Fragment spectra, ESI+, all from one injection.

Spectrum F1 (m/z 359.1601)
high at m/z 107.0497 [C7H7O+] / 136.0760 [C8H10NO+] / 253.1187 [C12H17N2O4+].
mid at m/z 85.0290 [C4H5O2+] / 163.0606 [C6H11O5+] / 254.1220.
low at m/z 70.0657 / 84.0449 / 86.0970 / 91.0549 [C7H7+] / 119.0495 [C8H7O+] / 121.0650 / 127.0395 [C6H7O3+] / 137.0792 / 145.0496 [C6H9O4+] / 188.0709 [C11H10NO2+] / 236.0922 / 253.0922.
Assignment: Likely formula C19H22N2O5 ([M+H]+, ion C19H23N2O5+). It comes off at 4.7 min.

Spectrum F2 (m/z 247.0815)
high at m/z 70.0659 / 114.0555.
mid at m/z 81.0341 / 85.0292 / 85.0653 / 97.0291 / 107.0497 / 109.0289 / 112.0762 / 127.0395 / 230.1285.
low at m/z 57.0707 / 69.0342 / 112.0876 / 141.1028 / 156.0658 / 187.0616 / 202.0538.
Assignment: Precursor loses C6H10O5 to 85.0292. Small ions: 156.0658 C7H10NO3+, 127.0395 C6H7O3+, 114.0555 C5H8NO2+, 112.0876 C5H10N3+, 112.0762 C6H10NO+, 109.0289 C6H5O2+, 107.0497 C7H7O+, 97.0291 C5H5O2+, 85.0653 C5H9O+, 85.0292 C4H5O2+, 81.0341 C5H5O+, 69.0342 C4H5O+. It comes off at 4.8 min.

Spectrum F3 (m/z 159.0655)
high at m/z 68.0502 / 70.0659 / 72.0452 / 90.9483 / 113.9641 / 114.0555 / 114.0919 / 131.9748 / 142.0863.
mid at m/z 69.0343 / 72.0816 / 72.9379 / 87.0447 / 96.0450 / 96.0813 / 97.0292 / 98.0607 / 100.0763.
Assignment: Small ions: 114.0555 C5H8NO2+, 98.0607 C5H8NO+, 97.0292 C5H5O2+, 96.0813 C6H10N+, 96.0450 C5H6NO+, 87.0447 C4H7O2+, 68.0502 C4H6N+. It comes off at 4.8 min.

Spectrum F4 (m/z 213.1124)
high at m/z 123.0445 [C7H7O2+ (C4H10O2 lost)] / 213.1117 [C11H17O4+ (precursor)].
mid at m/z 124.0479 / 141.0550 [C7H9O3+ (C4H8O lost)] / 167.0341 / 195.1013.
low at m/z 70.0659 / 73.0292 [C3H5O2+] / 85.0654 [C5H9O+] / 88.0763 / 95.0498 [C6H7O+] / 95.0862 [C7H11+] / 107.0497 [C7H7O+] / 149.0965 [C10H13O+ (CH2O2 + H2O lost)] / 168.1022 / 177.0904 / 195.0663 / 196.0955.
Assignment: Likely formula C11H16O4 ([M+H]+, ion C11H17O4+). It comes off at 4.9 min.

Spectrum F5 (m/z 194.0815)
high at m/z 89.0604 [C4H9O2+] / 105.0704 [C8H9+ (C2H3NO3 lost)] / 135.0445 [C8H7O2+ (C2H5NO lost)] / 137.0237 [C7H5O3+ (C3H7N lost)] / 177.1391 / 194.0805 [C10H12NO3+ (precursor)].
mid at m/z 69.0343 [C4H5O+] / 95.0498 [C6H7O+ (C4H5NO2 lost)] / 98.0608 [C5H8NO+ (C5H4O2 lost)] / 107.0496 [C7H7O+ (C3H5NO2 lost)] / 133.0864 / 134.0965 / 138.0268 / 148.0759 [C9H10NO+ (CH2O2 lost)] / 149.0596 [C9H9O2+ (CH3NO lost)] / 149.0710 / 166.0863 [C9H12NO2+ (CO lost)] / 177.1037.
Assignment: Likely formula C10H11NO3 ([M+H]+, ion C10H12NO3+). It comes off at 4.9 min.
Structure candidates for C10H11NO3 [M+H]+, most likely first: N-cyclopropyl-2,5-dihydroxybenzamide, O=C(NC1CC1)c1cc(O)ccc1O 0.19 | N-cyclopropyl-2,4-dihydroxybenzamide, O=C(NC1CC1)c1ccc(O)cc1O 0.06 | other 0.75

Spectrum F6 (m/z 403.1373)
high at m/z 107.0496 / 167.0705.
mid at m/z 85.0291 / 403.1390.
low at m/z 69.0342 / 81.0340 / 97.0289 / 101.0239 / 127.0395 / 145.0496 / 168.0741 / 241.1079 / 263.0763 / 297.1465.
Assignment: Small ions: 127.0395 C6H7O3+, 107.0496 C7H7O+, 85.0291 C4H5O2+. It comes off at 4.9 min.

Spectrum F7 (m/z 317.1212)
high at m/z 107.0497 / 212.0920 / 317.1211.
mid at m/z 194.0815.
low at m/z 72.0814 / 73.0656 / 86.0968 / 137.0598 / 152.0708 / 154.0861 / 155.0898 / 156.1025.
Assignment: Ion formula C12H22NaO8+; adduct and structure open. Another ion of the same compound would help confirm this. It comes off at 4.9 min.

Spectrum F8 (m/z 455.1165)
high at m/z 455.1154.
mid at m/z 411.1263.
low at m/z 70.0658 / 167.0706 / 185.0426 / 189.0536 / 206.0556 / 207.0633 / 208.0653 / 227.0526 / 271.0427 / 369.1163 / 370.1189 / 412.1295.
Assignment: Ranked ion formulas (unconfirmed): C16H27N2O9S2+, score 0.10. Precursor loses C3H2O3 to 369.1163. Small ions: 70.0658 C4H8N+. It comes off at 4.9 min.

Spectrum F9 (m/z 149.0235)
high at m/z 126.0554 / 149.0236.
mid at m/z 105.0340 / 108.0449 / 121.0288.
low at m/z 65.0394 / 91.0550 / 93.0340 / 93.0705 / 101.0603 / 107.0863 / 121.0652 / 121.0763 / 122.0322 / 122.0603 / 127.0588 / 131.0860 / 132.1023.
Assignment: Best ion formula, uncertain: C8H5O3+. Another ion of the same compound would help confirm this. It comes off at 4.9 min.

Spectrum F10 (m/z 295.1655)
high at m/z 86.0970 [C5H12N+].
mid at m/z 159.0767 [C6H11N2O3+] / 182.0816 [C9H12NO3+] / 295.1656 [C15H23N2O4+ (precursor)].
low at m/z 87.1002 / 88.0763 / 117.0915 / 136.0760 [C8H10NO+] / 137.0236 [C7H5O3+] / 165.0550 [C9H9O3+] / 184.0195.
Assignment: [M+H]+ of C15H22N2O4; probably H-Leu-Tyr-OH, CC(C)CC(N)C(=O)NC(Cc1ccc(O)cc1)C(=O)O or a near isomer. Class: Carboxylic acids and derivatives. It comes off at 4.9 min.
Structure candidates for C15H22N2O4 [M+H]+, most likely first: H-Leu-Tyr-OH, CC(C)CC(N)C(=O)NC(Cc1ccc(O)cc1)C(=O)O 0.32 | Ile-Tyr, CCC(C)C(N)C(=O)NC(Cc1ccc(O)cc1)C(=O)O 0.11 | other 0.57

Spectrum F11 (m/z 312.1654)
high at m/z 73.0656 [C4H9O+] / 85.0291 [C4H5O2+] / 133.0864 [C6H13O3+] / 137.0236 [C7H5O3+] / 205.0712.
mid at m/z 73.0292 [C3H5O2+] / 84.0814 / 96.0814 / 109.0290 [C6H5O2+] / 109.0653 [C7H9O+] / 127.0394 [C6H7O3+] / 151.0394 [C8H7O3+] / 152.0707 [C8H10NO2+] / 159.0770 / 192.1029 [C11H14NO2+] / 194.0447 / 247.1440 / 295.0920.
Assignment: Ion formula C12H26NO8+; adduct and structure open. This scan alone may not settle the call. It comes off at 4.9 min.

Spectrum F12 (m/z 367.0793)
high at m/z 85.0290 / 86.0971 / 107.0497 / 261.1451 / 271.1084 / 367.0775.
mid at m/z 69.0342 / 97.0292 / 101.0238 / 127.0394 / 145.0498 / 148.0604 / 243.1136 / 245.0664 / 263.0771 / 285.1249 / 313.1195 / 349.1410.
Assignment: Small ions: 145.0498 C6H9O4+, 127.0394 C6H7O3+, 107.0497 C7H7O+, 101.0238 C4H5O3+, 97.0292 C5H5O2+, 86.0971 C5H12N+, 85.0290 C4H5O2+, 69.0342 C4H5O+. It comes off at 5.0 min.

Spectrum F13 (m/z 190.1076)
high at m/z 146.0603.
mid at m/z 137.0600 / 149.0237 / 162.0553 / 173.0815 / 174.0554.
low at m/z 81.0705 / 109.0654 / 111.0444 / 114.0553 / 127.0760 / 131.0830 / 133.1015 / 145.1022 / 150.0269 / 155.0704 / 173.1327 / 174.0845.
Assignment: Likely formula C8H12O4 ([M+NH4]+, ion C8H16NO4+). Some main peaks are unassigned, so the spectrum may be mixed. It comes off at 5.0 min.

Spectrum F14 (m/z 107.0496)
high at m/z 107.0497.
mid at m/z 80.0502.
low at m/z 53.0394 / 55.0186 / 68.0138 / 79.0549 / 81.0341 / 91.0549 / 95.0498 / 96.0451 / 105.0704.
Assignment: Ion formula C7H7O+; adduct and structure open. It comes off at 5.0 min.

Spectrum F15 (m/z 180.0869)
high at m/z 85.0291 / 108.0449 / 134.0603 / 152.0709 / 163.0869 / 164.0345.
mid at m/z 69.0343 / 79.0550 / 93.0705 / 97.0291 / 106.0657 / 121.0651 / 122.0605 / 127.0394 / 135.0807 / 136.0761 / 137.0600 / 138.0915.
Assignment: Best ion formula, uncertain: C6H14NO5+. Some main peaks are unassigned, so the spectrum may be mixed. It comes off at 5.0 min.

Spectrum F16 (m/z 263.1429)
high at m/z 86.0971 [C5H12N+].
mid at m/z 150.0587 [C5H12NO2S+] / 263.1417 [C11H23N2O3S+ (precursor)].
low at m/z 69.0342 / 85.0291 [C4H5O2+] / 87.1003 / 101.0240 [C4H5O3+] / 104.0535 [C4H10NS+] / 127.0393 / 133.0323 / 245.1294.
Assignment: [M+H]+ of C11H22N2O3S; probably Leu-met, CSCCC(NC(=O)C(N)CC(C)C)C(=O)O or a near isomer. Class: Carboxylic acids and derivatives. It comes off at 5.0 min.
Structure candidates for C11H22N2O3S [M+H]+, most likely first: Leu-met, CSCCC(NC(=O)C(N)CC(C)C)C(=O)O 0.12 | H-Ile-Met-OH, CCC(C)C(N)C(=O)NC(CCSC)C(=O)O 0.07 | other 0.81

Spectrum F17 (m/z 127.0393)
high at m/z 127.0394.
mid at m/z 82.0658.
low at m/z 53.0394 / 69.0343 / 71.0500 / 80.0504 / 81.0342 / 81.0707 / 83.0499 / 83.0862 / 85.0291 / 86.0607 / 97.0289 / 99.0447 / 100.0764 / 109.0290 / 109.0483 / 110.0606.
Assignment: Ion formula C6H7O3+; adduct and structure open. Possibly formed in the source. It comes off at 5.0 min.

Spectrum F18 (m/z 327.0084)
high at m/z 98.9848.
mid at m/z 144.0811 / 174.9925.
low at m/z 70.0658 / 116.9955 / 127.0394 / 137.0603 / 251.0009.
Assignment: Best ion formula, uncertain: C9H19Cl3O4P+. It comes off at 5.0 min.

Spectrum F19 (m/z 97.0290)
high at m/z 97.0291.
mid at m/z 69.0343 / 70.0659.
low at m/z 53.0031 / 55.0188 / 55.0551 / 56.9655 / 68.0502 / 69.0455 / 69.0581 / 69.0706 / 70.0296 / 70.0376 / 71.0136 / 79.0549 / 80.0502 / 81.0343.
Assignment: Precursor loses CO to 69.0343, C2H2O to 55.0188. It comes off at 5.0 min.

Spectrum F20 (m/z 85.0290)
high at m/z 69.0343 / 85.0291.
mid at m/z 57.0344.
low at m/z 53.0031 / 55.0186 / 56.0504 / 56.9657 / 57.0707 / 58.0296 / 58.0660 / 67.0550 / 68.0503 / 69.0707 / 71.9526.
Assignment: Best ion formula, uncertain: C4H5O2+. It comes off at 5.1 min.

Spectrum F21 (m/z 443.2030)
high at m/z 147.0920 [C9H11N2+] / 281.1502 [C14H21N2O4+] / 443.2040 [C20H31N2O9+ (precursor)].
mid at m/z 282.1536.
low at m/z 69.0342 [C4H5O+] / 72.0817 / 73.0293 / 81.0337 / 85.0291 [C4H5O2+] / 86.0971 [C5H12N+] / 87.0442 / 97.0292 [C5H5O2+] / 99.0447 / 109.0284 / 127.0393 / 148.0955 / 247.1179 [C11H19O6+].
Assignment: Best ion formula, uncertain: C20H31N2O9+. It comes off at 5.1 min.

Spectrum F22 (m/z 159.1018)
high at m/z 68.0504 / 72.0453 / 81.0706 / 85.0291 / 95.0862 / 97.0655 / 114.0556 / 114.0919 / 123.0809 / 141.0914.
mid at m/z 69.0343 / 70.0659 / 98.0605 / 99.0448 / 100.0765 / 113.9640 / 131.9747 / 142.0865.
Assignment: Precursor loses H2O to 141.0914, 2 H2O to 123.0809, CH2O2 + H2O to 95.0862. Small ions: 141.0914 C8H13O2+, 114.0919 C6H12NO+, 114.0556 C5H8NO2+, 100.0765 C5H10NO+, 99.0448 C5H7O2+, 98.0605 C5H8NO+, 97.0655 C6H9O+, 95.0862 C7H11+, 85.0291 C4H5O2+, 81.0706 C6H9+. It comes off at 5.2 min.

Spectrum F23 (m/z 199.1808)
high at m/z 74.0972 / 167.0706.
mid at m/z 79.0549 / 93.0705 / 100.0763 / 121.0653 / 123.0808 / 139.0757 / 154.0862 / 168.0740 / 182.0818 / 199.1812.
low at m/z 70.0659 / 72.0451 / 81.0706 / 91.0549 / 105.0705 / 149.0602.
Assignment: Ion formula C11H23N2O+; adduct and structure open. This scan alone may not settle the call. Some main peaks are unassigned, so the spectrum may be mixed. It comes off at 5.2 min.

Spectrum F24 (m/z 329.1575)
high at m/z 98.9848 / 329.1570 [C14H26NaO7+ (precursor)].
low at m/z 70.0658 / 86.0968 / 107.0497 [C7H7O+] / 116.9950 / 167.0898 / 174.9925 / 176.9900 / 224.0922 / 251.0004 / 252.9970 / 311.1479 [C14H24NaO6+ (H2O lost)] / 312.1482.
Assignment: Best ion formula, uncertain: C14H26NaO7+. It comes off at 5.2 min.

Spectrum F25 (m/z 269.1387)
high at m/z 109.0653 [C7H9O+].
mid at m/z 81.0343 [C5H5O+] / 81.0705 [C6H9+] / 85.0290 [C4H5O2+] / 87.0448 [C4H7O2+] / 95.0863 [C7H11+] / 107.0497 [C7H7O+] / 109.0288 [C6H5O2+] / 123.0807 [C8H11O+] / 126.0554 / 162.1027 / 177.0556 / 191.1067 [C12H15O2+ (C2H6O3 lost)] / 209.1168 / 233.1167 / 251.1274 / 252.0870 / 252.1233.
Assignment: Likely formula C14H20O5 ([M+H]+, ion C14H21O5+). It comes off at 5.2 min.

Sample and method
Sample origin: Cyrtopodium glutiniferum
MS platform: Q Exactive Plus
Preparation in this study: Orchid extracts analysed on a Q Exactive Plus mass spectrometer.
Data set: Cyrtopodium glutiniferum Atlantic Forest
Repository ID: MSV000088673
